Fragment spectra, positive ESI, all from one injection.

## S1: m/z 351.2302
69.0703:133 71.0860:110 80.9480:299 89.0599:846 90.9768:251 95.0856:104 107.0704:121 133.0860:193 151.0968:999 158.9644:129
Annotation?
Composition C19H36KO3+; not identified further. This ion alone may not settle the call. Much of the strong signal is not assigned to this ion. tR 6.7 min.

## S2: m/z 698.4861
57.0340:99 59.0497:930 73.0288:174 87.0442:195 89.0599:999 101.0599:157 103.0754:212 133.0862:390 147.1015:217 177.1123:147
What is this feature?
Small ions: 147.1015 C7H15O3+, 133.0862 C6H13O3+, 103.0754 C5H11O2+, 101.0599 C5H9O2+, 89.0599 C4H9O2+, 87.0442 C4H7O2+, 73.0288 C3H5O2+, 59.0497 C3H7O+, 57.0340 C3H5O+. Commonly read as 133.0862 (polyethylene glycol unit), 89.0599 (polyethylene glycol unit), though other structures fit. Candidate ion formulas, none certain: C38H68NO10+ (score 0.36, explains 82%). tR 6.7 min.

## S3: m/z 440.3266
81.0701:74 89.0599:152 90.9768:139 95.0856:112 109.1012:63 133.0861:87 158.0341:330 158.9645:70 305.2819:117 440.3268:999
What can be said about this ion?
Small ions: 133.0861 C6H13O3+, 109.1012 C8H13+, 95.0856 C7H11+, 89.0599 C4H9O2+, 81.0701 C6H9+. Commonly read as 133.0861 (polyethylene glycol unit), 89.0599 (polyethylene glycol unit), though other structures fit. tR 6.8 min.

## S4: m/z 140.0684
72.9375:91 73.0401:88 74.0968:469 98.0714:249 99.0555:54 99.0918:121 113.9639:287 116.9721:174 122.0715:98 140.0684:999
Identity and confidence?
Small ions: 99.0555 C4H7N2O+, 98.0714 C4H8N3+, 73.0401 C2H5N2O+. tR 6.8 min.

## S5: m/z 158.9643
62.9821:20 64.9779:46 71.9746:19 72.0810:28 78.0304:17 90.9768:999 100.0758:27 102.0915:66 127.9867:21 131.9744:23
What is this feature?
Likely inorganic or metal-containing ion. tR 6.8 min.

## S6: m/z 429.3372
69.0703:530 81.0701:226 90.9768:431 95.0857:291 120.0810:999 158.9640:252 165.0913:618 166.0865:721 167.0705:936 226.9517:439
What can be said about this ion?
Small ions: 165.0913 C10H13O2+, 120.0810 C8H10N+, 95.0857 C7H11+, 81.0701 C6H9+, 69.0703 C5H9+. Commonly read as 120.0810 (phenylalanine immonium), though other structures fit. tR 6.8 min.

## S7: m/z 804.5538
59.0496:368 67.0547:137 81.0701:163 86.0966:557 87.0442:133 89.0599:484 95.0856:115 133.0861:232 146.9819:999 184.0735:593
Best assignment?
Ion C44H80NNaO8P+, likely [M+Na]+ of C44H80NO8P; structure open. Class: Glycerophospholipids. tR 6.8 min.
Peak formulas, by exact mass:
  m/z 146.9819 C2H5NaO4P+
  m/z 95.0856 C7H11+
  m/z 87.0442 C4H7O2+
  m/z 86.0966 C5H12N+
  m/z 81.0701 C6H9+
  m/z 67.0547 C5H7+
  m/z 59.0496 C3H7O+

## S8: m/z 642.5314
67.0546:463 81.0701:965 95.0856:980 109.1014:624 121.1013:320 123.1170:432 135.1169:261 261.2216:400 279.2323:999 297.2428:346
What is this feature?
Best ion formula, uncertain: C37H72NO7+. tR 6.8 min.
Peak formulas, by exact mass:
  m/z 297.2428 C18H33O3+
  m/z 279.2323 C18H31O2+
  m/z 261.2216 C18H29O+
  m/z 135.1169 C10H15+
  m/z 123.1170 C9H15+
  m/z 121.1013 C9H13+
  m/z 109.1014 C8H13+
  m/z 95.0856 C7H11+
  m/z 81.0701 C6H9+
  m/z 67.0546 C5H7+

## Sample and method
Sample origin: Mus musculus
MS platform: Q Exactive
Sample: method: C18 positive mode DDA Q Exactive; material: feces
Dataset: Maternal Infant Mouse Antibiotics
